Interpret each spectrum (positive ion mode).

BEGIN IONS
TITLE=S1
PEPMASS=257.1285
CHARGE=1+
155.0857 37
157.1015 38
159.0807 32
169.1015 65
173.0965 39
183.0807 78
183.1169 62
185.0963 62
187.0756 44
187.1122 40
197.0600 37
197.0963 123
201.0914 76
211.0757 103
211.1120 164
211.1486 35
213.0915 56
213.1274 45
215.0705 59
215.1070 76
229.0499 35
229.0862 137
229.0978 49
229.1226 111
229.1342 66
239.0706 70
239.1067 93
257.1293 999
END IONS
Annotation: Tentative composition C15H17N2O2+. (p = 0.72). Eluted at 5.5 min.
Fragment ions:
155.0857 C12H11+ loss of C3H6N2O2
157.1015 C12H13+ loss of C3H4N2O2
159.0807 C11H11O+ loss of C4H6N2O
169.1015 C13H13+ loss of C2H4N2O2
173.0965 C12H13O+ loss of C3H4N2O
183.0807 C13H11O+ loss of C2H6N2O
183.1169 C14H15+ loss of CH2N2O2
185.0963 C13H13O+ loss of C2H4N2O
187.0756 C12H11O2+ loss of C3H6N2
187.1122 C13H15O+ loss of C2H2N2O
197.0600 C13H9O2+ loss of C2H8N2
197.0963 C14H13O+ loss of CH4N2O
201.0914 C13H13O2+ loss of C2H4N2
211.0757 C14H11O2+ loss of CH6N2
213.0915 C14H13O2+ loss of CH4N2
215.1070 C14H15O2+ loss of CH2N2
229.0978 C13H13N2O2+ loss of C2H4
229.1342 C14H17N2O+ loss of CO
257.1293 C15H17N2O2+ precursor

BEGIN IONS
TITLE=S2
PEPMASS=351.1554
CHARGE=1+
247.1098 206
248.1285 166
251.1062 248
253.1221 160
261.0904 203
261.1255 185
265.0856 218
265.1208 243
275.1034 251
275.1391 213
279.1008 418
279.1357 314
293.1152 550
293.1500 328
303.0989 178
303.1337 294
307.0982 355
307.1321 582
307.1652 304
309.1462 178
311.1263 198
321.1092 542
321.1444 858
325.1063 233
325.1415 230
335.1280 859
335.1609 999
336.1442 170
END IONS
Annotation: Composition C17H23N2O6+; not identified further. This scan alone may not settle the call. Eluted at 5.5 min.

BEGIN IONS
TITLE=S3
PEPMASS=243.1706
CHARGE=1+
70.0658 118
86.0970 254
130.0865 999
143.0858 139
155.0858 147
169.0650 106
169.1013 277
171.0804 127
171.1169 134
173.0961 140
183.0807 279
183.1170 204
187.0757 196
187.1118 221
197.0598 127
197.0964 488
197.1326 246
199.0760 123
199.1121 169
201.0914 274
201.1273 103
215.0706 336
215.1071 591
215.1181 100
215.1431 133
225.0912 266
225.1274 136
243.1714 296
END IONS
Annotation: Tentative composition C12H23N2O3+. This scan alone may not settle the call. Eluted at 5.5 min.

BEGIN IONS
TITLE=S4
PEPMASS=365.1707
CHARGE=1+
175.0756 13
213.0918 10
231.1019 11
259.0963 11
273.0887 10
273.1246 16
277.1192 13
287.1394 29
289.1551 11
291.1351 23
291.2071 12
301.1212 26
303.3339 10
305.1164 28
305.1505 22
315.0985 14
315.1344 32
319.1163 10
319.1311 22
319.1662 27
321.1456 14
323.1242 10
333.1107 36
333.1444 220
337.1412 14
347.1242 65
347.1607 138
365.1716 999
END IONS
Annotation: Composition C18H25N2O6+; not identified further. This scan alone may not settle the call. (p = 0.94). Eluted at 5.6 min.
Fragment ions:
175.0756 C11H11O2+ loss of C7H14N2O4
213.0918 C14H13O2+ loss of C4H12N2O4
231.1019 C14H15O3+ loss of C4H10N2O3
273.1246 C15H17N2O3+ loss of C3H8O3
277.1192 C14H17N2O4+ loss of C4H8O2
287.1394 C16H19N2O3+ loss of C2H6O3
289.1551 C16H21N2O3+ loss of C2H4O3
291.1351 C15H19N2O4+ loss of C3H6O2
305.1505 C16H21N2O4+ loss of C2H4O2
315.1344 C17H19N2O4+ loss of CH6O2
319.1311 C16H19N2O5+ loss of C2H6O
319.1662 C17H23N2O4+ loss of CH2O2
321.1456 C16H21N2O5+ loss of C2H4O
323.1242 C15H19N2O6+ loss of C3H6
333.1444 C17H21N2O5+ loss of CH4O
337.1412 C16H21N2O6+ loss of C2H4
347.1607 C18H23N2O5+ loss of H2O
365.1716 C18H25N2O6+ precursor

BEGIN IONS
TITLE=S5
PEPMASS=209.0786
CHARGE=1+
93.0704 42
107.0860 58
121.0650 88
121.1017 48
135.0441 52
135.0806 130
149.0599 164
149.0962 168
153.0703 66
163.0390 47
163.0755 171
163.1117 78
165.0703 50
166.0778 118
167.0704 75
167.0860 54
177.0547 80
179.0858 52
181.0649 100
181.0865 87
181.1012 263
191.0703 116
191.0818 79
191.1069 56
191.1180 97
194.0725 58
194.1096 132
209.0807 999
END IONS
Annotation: By mass alone: 107.0860 C8H11+, 93.0704 C7H9+. Eluted at 5.6 min.

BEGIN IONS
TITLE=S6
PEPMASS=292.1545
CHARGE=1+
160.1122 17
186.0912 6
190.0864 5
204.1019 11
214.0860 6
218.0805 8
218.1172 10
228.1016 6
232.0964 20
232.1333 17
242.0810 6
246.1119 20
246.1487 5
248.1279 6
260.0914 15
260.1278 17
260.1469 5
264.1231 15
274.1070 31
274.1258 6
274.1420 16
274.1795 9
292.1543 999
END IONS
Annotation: Composition C16H22NO4+; not identified further. This scan alone may not settle the call. Eluted at 5.6 min.

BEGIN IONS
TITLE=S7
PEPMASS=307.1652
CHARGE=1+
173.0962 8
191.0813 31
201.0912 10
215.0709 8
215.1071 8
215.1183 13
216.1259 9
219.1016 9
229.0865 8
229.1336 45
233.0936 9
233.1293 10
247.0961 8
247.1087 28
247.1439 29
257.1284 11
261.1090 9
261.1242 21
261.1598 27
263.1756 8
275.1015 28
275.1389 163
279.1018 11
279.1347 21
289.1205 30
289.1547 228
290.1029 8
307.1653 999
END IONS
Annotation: Likely formula C16H22N2O4 ([M+H]+, ion C16H23N2O4+). (p = 0.88). Eluted at 5.6 min.
Fragment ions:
191.0813 C10H11N2O2+ loss of C6H12O2
201.0912 C13H13O2+ loss of C3H10N2O2
215.1183 C13H15N2O+ loss of C3H8O3
229.1336 C14H17N2O+ loss of C2H6O3
233.1293 C13H17N2O2+ loss of C3H6O2
247.1087 C13H15N2O3+ loss of C3H8O
257.1284 C15H17N2O2+ loss of CH6O2
261.1242 C14H17N2O3+ loss of C2H6O
261.1598 C15H21N2O2+ loss of CH2O2
279.1347 C14H19N2O4+ loss of C2H4
289.1547 C16H21N2O3+ loss of H2O
307.1653 C16H23N2O4+ precursor

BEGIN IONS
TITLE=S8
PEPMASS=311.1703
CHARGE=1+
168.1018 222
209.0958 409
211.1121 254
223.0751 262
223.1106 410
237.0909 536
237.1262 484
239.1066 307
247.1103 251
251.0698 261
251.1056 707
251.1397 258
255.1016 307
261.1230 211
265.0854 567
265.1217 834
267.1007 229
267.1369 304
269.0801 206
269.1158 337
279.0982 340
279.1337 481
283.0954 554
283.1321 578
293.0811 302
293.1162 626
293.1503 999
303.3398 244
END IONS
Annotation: Tentative composition C13H27O8+. This spectrum alone may not be enough to confirm it. Eluted at 5.6 min.

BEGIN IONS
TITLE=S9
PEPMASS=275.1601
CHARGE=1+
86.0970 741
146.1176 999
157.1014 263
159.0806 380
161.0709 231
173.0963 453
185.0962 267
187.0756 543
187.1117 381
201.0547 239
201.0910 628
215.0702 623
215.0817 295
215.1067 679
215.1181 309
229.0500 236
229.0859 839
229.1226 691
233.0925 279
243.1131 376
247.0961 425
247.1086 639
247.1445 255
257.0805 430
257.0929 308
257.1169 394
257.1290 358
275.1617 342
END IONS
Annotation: Tentative composition C12H23N2O5+. Eluted at 5.6 min.

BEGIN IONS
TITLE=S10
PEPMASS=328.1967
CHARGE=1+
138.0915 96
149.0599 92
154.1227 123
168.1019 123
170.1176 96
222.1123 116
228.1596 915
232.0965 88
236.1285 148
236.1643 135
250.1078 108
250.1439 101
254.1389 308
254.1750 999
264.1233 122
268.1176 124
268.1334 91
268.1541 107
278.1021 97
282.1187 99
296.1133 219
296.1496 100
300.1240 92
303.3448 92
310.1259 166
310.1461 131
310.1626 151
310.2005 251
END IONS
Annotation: Unknown. Eluted at 5.6 min.

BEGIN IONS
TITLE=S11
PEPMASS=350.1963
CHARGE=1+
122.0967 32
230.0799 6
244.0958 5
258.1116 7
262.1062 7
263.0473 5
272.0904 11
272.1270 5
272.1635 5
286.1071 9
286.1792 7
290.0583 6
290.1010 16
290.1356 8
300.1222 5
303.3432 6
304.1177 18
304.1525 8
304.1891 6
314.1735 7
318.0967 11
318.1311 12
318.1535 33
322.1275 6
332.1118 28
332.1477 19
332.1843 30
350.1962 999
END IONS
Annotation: Tentative composition C19H28NO5+. This scan alone may not settle the call. Eluted at 5.6 min.

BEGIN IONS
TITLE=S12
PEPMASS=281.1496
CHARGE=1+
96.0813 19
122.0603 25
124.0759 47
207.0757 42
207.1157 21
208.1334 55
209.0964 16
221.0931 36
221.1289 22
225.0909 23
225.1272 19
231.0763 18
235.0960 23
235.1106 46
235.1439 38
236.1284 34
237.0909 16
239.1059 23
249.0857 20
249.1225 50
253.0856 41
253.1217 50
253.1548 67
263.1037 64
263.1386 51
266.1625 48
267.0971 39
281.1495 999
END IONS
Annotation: Tentative composition C14H21N2O4+. Eluted at 5.6 min.

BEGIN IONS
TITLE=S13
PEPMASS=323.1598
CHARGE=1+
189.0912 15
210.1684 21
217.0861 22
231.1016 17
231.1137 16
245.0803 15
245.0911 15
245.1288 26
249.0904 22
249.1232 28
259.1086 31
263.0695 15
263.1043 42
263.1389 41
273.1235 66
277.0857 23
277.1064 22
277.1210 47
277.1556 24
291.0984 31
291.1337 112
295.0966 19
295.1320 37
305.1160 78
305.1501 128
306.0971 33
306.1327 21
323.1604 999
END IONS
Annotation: Tentative composition C16H23N2O5+. Eluted at 5.6 min.

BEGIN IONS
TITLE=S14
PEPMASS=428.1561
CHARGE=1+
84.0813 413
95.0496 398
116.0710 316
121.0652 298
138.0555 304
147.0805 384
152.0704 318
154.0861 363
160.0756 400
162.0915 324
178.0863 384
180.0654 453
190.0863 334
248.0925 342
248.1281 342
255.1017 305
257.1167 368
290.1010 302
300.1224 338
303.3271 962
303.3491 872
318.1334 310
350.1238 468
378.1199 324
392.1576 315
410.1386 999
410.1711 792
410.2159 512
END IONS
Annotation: Mass differences fit C6H12O6 to 248.0925. By mass alone: 138.0555 C7H8NO2+, 121.0652 C8H9O+, 116.0710 C5H10NO2+, 95.0496 C6H7O+, 84.0813 C5H10N+. Often a marker: 84.0813 (lysine or pipecolate immonium); isomers are possible. Eluted at 5.6 min.

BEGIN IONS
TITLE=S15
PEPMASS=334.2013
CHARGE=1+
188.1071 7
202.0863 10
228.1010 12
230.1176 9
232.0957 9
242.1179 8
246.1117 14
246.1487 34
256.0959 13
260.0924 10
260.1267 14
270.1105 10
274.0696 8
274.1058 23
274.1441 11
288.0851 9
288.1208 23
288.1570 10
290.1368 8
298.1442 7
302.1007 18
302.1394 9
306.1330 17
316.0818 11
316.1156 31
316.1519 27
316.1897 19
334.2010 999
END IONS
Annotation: Tentative composition C19H28NO4+. Eluted at 5.6 min.

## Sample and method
Listed for the study as a whole: Synechococcus, environmental samples
MS platform: Orbitrap QExactive HF
Study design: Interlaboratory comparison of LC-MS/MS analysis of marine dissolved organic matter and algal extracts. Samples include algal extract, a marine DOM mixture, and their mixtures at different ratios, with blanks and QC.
Preparation in this study: Solid-phase extracted DOM and algal extracts, reversed-phase LC, Orbitrap Q Exactive HF, positive mode MS2.
Material: marine DOM
Project: DOM Interlab-LCMS 2021 - lab15
Keywords: DOM, Interlab Study
Repository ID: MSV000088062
